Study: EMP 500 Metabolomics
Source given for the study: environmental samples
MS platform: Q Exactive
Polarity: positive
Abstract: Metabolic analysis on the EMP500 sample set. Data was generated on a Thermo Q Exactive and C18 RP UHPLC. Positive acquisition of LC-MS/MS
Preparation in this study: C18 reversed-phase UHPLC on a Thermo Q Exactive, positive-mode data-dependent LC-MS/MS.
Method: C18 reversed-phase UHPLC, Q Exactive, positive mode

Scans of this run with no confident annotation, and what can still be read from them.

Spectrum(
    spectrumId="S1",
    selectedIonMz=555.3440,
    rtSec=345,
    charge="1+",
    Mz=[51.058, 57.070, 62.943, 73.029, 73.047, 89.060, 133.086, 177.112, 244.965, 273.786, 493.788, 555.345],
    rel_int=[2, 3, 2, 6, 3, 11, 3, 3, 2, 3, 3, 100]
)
Small ions: 89.060 C4H9O2+, 73.029 C3H5O2+, 57.070 C4H9+.

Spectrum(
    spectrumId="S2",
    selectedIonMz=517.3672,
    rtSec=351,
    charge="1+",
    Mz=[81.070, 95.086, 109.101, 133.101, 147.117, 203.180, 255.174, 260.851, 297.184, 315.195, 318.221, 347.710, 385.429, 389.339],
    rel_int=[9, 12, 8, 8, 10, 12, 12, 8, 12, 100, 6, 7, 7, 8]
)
Formula candidates: C35H49O3+ 0.78. The first would be C35H48O3 as [M+H]+. Under C35H49O3+: peaks explained: 315.195 C20H27O3+, 297.184 C20H25O2+, 255.174 C18H23O+, 203.180 C15H23+, 147.117 C11H15+, 95.086 C7H11+.

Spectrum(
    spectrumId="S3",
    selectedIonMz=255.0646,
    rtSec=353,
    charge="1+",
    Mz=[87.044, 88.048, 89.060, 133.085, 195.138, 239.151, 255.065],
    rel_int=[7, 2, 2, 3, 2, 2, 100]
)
Formula candidates: C10H12ClN4O2+ 0.32; C7H15N2O6S+ 0.09. Small ions: 89.060 C4H9O2+, 87.044 C4H7O2+.
